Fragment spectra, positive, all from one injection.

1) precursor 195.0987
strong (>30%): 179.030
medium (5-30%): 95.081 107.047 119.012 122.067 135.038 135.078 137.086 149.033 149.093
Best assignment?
Best ion formula, uncertain: C9H16NaO3+. Much of the strong signal is not assigned to this ion. Eluted at 2.0 min.

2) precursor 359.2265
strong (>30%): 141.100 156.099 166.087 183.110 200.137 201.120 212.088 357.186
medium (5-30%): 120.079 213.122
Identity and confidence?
Unknown. Eluted at 2.9 min.

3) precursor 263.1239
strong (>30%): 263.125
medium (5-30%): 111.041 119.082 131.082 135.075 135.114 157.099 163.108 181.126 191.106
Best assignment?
Best ion formula, uncertain: C13H20NaO4+. Another ion of the same compound would help confirm this. Eluted at 3.6 min.

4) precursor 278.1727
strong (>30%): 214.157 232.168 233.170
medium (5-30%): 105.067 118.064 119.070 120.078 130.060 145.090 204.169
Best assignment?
Precursor loses CH2O2 to 232.168, CH2O2 + H2O to 214.157. Fragments with one fitting formula: 119.070 C5H11O3+. Eluted at 3.7 min.

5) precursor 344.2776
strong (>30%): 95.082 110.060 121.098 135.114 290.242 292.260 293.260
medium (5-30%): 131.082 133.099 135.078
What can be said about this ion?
Composition C19H38NO4+; not identified further. This scan alone may not settle the call. Much of the strong signal is not assigned to this ion. Eluted at 5.0 min.

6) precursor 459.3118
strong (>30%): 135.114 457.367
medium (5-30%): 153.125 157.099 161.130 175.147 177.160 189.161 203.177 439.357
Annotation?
Best ion formula, uncertain: C28H43O5+. This scan alone may not settle the call. Much of the strong signal is not assigned to this ion. Eluted at 6.4 min.

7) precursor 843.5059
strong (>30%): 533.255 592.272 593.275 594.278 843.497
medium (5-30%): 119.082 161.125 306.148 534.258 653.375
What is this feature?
Not annotated. Eluted at 9.7 min.

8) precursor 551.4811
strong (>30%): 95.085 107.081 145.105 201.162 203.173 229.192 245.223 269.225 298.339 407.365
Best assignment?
Best ion formula, uncertain: C38H63O2+. Eluted at 10.5 min.

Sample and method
Source: Atta texana
Mass spectrometer: maXis
Method: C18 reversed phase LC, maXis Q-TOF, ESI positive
Setting: fungus garden layer A
Extract: dichloromethane-methanol (2:1)
Material: fungus garden
Dataset: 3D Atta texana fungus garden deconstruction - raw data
